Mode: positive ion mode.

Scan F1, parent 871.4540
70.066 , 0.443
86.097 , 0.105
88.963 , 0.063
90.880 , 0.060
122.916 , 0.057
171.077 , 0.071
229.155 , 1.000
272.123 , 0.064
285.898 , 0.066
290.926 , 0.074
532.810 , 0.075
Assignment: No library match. Formula: undetermined. Small ions: 171.077 C7H11N2O3+, 86.097 C5H12N+, 70.066 C4H8N+. Eluted at 256 s.

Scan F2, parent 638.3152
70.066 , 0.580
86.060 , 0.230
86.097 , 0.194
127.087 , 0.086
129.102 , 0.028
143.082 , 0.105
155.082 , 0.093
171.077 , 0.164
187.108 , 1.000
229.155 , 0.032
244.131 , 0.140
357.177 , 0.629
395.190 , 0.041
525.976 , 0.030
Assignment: Likely formula C28H43N7O10 ([M+H]+, ion C28H44N7O10+). Estimated probability 0.84. Eluted at 262 s.
Peaks: 70.066 = C4H8N+ | 86.060 = C4H8NO+ | 86.097 = C5H12N+ | 127.087 = C6H11N2O+ | 143.082 = C6H11N2O2+ | 155.082 = C7H11N2O2+ | 171.077 = C7H11N2O3+ | 187.108 = C8H15N2O3+ | 244.131 = C11H14N7+ | 357.177 = C15H25N4O6+

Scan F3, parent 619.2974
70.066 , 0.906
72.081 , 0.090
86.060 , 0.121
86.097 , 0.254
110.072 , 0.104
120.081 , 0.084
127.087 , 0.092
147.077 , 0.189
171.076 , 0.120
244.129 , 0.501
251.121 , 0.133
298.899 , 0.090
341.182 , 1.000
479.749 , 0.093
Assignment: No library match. Formula: undetermined. Small ions: 171.076 C7H11N2O3+, 147.077 C5H11N2O3+, 127.087 C6H11N2O+, 120.081 C8H10N+, 110.072 C5H8N3+, 86.097 C5H12N+, 86.060 C4H8NO+, 72.081 C4H10N+, 70.066 C4H8N+. Eluted at 267 s.

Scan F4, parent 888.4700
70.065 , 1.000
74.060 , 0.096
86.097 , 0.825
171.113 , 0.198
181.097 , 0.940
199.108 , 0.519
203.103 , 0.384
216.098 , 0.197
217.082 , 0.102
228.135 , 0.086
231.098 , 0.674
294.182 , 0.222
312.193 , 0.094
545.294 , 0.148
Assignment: Likely formula C38H65N9O15 ([M+H]+, ion C38H66N9O15+). Class: Polypeptides. Estimated probability 0.76. Eluted at 281 s.
Peaks: 70.065 = C4H8N+ | 74.060 = C3H8NO+ | 86.097 = C5H12N+ | 171.113 = C8H15N2O2+ | 181.097 = C9H13N2O2+ | 199.108 = C9H15N2O3+ | 203.103 = C8H15N2O4+ | 216.098 = C8H14N3O4+ | 217.082 = C8H13N2O5+ | 228.135 = C10H18N3O3+ | 231.098 = C9H15N2O5+ | 294.182 = C15H24N3O3+ | 545.294 = C23H41N6O9+

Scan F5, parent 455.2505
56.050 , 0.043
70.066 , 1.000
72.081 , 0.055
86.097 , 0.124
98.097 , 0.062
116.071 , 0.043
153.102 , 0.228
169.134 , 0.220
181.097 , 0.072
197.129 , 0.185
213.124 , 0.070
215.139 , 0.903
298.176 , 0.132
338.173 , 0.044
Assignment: Likely formula C21H34N4O7 ([M+H]+, ion C21H35N4O7+). Estimated probability 0.80. Eluted at 286 s.
Peaks: 56.050 = C3H6N+ | 70.066 = C4H8N+ | 72.081 = C4H10N+ | 86.097 = C5H12N+ | 98.097 = C6H12N+ | 116.071 = C5H10NO2+ | 153.102 = C8H13N2O+ | 169.134 = C9H17N2O+ | 181.097 = C9H13N2O2+ | 197.129 = C10H17N2O2+ | 213.124 = C10H17N2O3+ | 215.139 = C10H19N2O3+ | 298.176 = C14H24N3O4+ (C7H11NO3 lost)

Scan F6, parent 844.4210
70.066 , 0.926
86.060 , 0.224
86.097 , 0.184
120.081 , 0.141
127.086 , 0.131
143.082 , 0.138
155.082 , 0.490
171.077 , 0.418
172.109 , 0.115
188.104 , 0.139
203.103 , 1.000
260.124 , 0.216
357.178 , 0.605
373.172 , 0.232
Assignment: Best ion formula, uncertain: C39H58N9O12+. Estimated probability 0.52. Eluted at 310 s.
Peaks: 70.066 = C4H8N+ | 86.060 = C4H8NO+ | 86.097 = C5H12N+ | 120.081 = C8H10N+ | 127.086 = C6H11N2O+ | 143.082 = C6H11N2O2+ | 155.082 = C7H11N2O2+ | 171.077 = C7H11N2O3+ | 172.109 = C7H14N3O2+ | 188.104 = C7H14N3O3+ | 203.103 = C8H15N2O4+ | 260.124 = C10H18N3O5+ | 373.172 = C15H25N4O7+

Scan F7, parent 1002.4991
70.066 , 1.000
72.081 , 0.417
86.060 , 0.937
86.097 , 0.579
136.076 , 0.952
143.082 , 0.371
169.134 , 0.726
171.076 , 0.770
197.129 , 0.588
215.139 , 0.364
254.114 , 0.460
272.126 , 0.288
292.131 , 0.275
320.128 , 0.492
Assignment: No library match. Formula: undetermined. Small ions: 171.076 C7H11N2O3+, 169.134 C9H17N2O+, 143.082 C6H11N2O2+, 136.076 C8H10NO+, 86.097 C5H12N+, 86.060 C4H8NO+, 72.081 C4H10N+, 70.066 C4H8N+. Eluted at 312 s.

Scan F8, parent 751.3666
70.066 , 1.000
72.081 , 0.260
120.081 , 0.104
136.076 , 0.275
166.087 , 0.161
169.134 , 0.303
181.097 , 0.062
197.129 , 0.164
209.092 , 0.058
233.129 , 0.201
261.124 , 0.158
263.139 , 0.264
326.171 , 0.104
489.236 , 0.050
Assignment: [M+H]+ of C38H50N6O10; a weak lead is CC(C)C(NC(=O)C1CCCN1C(=O)C(N)Cc1ccc(O)cc1)C(=O)NC(CCC(=O)O)C(=O)N1CCCC1C(=O)NC(Cc1ccccc1)C(=O)O or something close to it. Class: Carboxylic acids and derivatives. Estimated probability 0.63. Eluted at 313 s.
Peaks: 70.066 = C4H8N+ | 72.081 = C4H10N+ | 120.081 = C8H10N+ | 136.076 = C8H10NO+ | 166.087 = C9H12NO2+ | 169.134 = C9H17N2O+ | 181.097 = C9H13N2O2+ | 197.129 = C10H17N2O2+ | 209.092 = C10H13N2O3+ | 233.129 = C13H17N2O2+ | 261.124 = C14H17N2O3+ | 263.139 = C14H19N2O3+ | 326.171 = C15H24N3O5+ | 489.236 = C24H33N4O7+
Structure candidates for C38H50N6O10 [M+H]+, most likely first: CC(C)C(NC(=O)C1CCCN1C(=O)C(N)Cc1ccc(O)cc1)C(=O)NC(CCC(=O)O)C(=O)N1CCCC1C(=O)NC(Cc1ccccc1)C(=O)O 63% | not listed 37%

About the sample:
Species: Adlercreutzia equolifaciens
Acquired on: Q Exactive
Time: 120 h
Medium: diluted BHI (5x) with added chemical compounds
Extract: methanol-water (1:1)
Setting: anaerobic culture
Method: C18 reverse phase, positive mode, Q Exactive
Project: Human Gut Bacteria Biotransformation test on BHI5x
